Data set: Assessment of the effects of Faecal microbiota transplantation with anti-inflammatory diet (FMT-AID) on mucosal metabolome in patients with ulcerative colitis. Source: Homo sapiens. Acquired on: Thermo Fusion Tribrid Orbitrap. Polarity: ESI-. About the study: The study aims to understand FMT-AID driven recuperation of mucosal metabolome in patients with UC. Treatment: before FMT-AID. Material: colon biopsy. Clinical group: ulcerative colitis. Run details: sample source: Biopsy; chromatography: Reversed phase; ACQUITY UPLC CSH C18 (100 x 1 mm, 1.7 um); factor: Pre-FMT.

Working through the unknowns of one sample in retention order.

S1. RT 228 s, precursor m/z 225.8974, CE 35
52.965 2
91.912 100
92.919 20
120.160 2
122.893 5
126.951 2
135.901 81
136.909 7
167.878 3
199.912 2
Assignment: Reads as inorganic or metal-containing ion.

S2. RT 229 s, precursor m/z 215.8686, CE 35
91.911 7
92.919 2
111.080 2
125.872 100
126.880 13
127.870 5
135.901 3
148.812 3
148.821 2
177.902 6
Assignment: Reads as inorganic or metal-containing ion.

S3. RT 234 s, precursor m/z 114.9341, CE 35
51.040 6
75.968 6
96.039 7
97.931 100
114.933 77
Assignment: Reads as inorganic or metal-containing ion.

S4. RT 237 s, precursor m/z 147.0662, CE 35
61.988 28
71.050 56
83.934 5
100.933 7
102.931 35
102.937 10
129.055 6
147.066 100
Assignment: Composition C6H11O4-; not identified further. The spectrum may be mixed.

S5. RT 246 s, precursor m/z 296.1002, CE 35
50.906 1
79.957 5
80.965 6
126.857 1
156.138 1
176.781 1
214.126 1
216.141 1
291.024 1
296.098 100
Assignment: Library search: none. Tentative formulas, best first: C11H22NO4S2- (61% of fragment height). The first would be C11H23NO4S2 as [M-H]-. Precursor loses SO3 to 216.141.

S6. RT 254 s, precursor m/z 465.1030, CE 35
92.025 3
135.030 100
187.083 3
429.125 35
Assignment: C16H22ClN4O10-; most likely C16H22N4O10 as [M+Cl]-. No structure assigned. Likely class: Purine nucleosides. This ion alone may not settle the call.

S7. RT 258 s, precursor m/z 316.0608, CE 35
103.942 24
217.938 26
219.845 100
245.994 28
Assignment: Reads as inorganic or metal-containing ion.

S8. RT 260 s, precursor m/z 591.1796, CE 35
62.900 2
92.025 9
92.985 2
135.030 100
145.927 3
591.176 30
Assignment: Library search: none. Tentative formulas, best first: C22H31N4O15- (73% of fragment height).

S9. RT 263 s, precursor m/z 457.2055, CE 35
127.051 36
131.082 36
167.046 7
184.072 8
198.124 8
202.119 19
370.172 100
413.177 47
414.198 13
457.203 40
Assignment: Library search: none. No confident formula. Precursor loses HNCO to 414.198.

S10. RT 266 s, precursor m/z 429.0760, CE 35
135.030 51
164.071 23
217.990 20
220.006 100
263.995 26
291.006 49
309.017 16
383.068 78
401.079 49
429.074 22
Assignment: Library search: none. No confident formula. Precursor loses CO to 401.079, CH2O2 to 383.068.

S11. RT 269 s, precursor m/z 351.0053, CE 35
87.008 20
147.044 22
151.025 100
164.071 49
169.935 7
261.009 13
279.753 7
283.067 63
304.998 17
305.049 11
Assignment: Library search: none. No confident formula. The spectrum may be mixed.

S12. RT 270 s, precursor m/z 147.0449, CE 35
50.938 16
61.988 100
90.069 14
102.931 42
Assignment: Composition C9H7O2-; not identified further. Possibly formed in the source. Some main peaks are unassigned, so the spectrum may be mixed. The spectrum may be mixed.

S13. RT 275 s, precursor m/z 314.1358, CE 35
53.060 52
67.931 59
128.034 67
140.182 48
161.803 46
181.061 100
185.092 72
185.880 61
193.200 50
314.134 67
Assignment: C13H20N3O6-; most likely C13H21N3O6 as [M-H]-. No structure assigned.

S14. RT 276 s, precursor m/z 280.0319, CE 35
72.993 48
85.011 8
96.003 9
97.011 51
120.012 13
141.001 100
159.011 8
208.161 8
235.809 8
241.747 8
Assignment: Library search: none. Tentative formulas, best first: C9H14NO5S2- (77% of fragment height).

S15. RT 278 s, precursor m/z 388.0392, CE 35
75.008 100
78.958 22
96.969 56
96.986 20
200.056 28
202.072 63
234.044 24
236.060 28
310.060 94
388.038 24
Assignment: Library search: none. No confident formula.

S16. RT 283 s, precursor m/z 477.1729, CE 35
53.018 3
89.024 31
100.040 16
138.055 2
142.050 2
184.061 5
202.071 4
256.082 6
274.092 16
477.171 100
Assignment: [M-H]- of C19H30N2O12; best candidate, uncertain: (NAG)(anNAM)-None, CC(=O)NC1C(OC2C3COC(O3)C(NC(C)=O)C2OC(C)C(=O)O)OC(CO)C(O)C1O.
Possible structures for C19H30N2O12 [M-H]- (probability): 0.64 (NAG)(anNAM)-None, CC(=O)NC1C(OC2C3COC(O3)C(NC(C)=O)C2OC(C)C(=O)O)OC(CO)C(O)C1O; 0.36 something else

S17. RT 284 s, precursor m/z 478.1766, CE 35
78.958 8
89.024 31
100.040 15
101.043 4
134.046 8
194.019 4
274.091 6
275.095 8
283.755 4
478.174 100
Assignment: Composition C19H29N2O12-; not identified further. What was isolated is the M+1 isotope of that ion.

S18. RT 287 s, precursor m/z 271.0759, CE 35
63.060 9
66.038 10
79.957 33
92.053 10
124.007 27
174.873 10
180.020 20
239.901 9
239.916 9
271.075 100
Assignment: Ion formula probably C11H15N2O4S-. This ion alone may not settle the call.

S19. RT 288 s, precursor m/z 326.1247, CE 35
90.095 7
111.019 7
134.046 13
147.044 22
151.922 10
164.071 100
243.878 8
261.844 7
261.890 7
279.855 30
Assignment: Ion formula probably C15H20NO7-.
Possible structures for C15H21NO7 [M-H]- (probability): 0.04 O=c1cc2c(c(OC3OC(CO)C(O)C(O)C3O)[nH]1)CCCC2; 0.03 O=c1cc(OC2OC(CO)C(O)C(O)C2O)[nH]c2c1CCCC2; 0.03 O=c1[nH]c(OC2OC(CO)C(O)C(O)C2O)cc2c1CCCC2; 0.90 something else

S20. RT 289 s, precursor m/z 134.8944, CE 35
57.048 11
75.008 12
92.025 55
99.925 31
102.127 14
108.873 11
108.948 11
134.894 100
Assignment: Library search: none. No confident formula. The spectrum may be mixed.

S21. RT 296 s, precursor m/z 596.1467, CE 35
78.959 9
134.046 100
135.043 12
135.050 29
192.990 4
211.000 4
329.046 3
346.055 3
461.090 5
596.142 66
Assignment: [M-H]- of C20H25N10O10P; a weak lead is Nc1ncnc2c1ncn2C1OC(COP(=O)(O)OC2C(CO)OC(n3cnc4c(N)ncnc43)C2O)C(O)C1O or something close to it. Likely class: Purine nucleotides. What was isolated is the M+1 isotope of that ion.

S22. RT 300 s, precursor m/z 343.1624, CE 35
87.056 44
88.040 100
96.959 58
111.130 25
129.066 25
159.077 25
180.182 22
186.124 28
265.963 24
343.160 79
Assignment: Ion formula probably C14H23N4O6-.
Possible structures for C14H24N4O6 [M-H]- (probability): 0.29 CC(=O)NC(C)C(=O)NC(C)C(=O)NC(C)C(=O)NC(C)C(=O)O; 0.03 CC(NC(=O)C(C)NC(=O)C(C)NC(=O)C1CC(O)CN1)C(=O)O (in silico); 0.68 something else

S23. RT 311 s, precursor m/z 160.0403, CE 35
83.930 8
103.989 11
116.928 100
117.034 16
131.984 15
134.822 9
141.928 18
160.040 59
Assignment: Reads as inorganic or metal-containing ion.

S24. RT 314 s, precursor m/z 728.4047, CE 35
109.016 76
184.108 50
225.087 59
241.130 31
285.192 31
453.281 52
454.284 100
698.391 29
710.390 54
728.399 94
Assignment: C32H55N8O11-; most likely C32H56N8O11 as [M-H]-. No structure assigned. What was isolated is the M+1 isotope of that ion.

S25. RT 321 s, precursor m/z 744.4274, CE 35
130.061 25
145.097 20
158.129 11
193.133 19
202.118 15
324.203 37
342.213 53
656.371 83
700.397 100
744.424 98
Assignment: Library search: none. No confident formula.

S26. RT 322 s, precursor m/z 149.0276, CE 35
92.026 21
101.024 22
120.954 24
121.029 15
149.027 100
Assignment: Ion formula probably C5H9O3S-.

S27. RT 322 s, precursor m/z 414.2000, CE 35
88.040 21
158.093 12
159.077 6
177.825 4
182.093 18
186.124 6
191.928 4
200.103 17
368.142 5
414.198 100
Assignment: C17H28N5O7-; most likely C17H29N5O7 as [M-H]-. No structure assigned.
Possible structures for C17H29N5O7 [M-H]- (probability): 0.23 CC(O)=NC(C)C(=O)NC(C)C(=O)NC(C)C(=O)NC(C)C(=O)NC(C)C(=O)O; 0.77 something else

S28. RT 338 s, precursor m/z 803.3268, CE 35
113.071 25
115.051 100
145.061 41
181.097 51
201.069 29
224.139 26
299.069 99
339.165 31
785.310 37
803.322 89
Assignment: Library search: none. No confident formula. Precursor loses H2O to 785.310.

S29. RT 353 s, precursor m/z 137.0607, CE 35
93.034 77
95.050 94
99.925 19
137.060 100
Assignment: C8H9O2-; most likely C8H10O2 as [M-H]-. No structure assigned.

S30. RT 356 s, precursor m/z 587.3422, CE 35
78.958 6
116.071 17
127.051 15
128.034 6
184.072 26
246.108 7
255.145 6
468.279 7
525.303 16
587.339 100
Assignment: Ion formula probably C26H47N6O9-.

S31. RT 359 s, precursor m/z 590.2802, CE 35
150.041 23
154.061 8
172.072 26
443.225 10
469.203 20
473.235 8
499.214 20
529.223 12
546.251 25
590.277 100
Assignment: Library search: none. No confident formula. Precursor loses C3H9NO2 to 499.214.

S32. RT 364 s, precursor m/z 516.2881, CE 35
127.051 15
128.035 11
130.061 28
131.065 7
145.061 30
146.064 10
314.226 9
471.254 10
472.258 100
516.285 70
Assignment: Composition C22H39N6O8-; not identified further. What was isolated is the M+1 isotope of that ion.

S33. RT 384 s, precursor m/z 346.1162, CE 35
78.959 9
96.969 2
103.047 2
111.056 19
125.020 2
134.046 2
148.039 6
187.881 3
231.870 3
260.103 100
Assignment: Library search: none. No confident formula.

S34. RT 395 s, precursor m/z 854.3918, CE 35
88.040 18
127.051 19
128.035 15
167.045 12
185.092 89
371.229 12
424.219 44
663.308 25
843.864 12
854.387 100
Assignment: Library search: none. No confident formula.
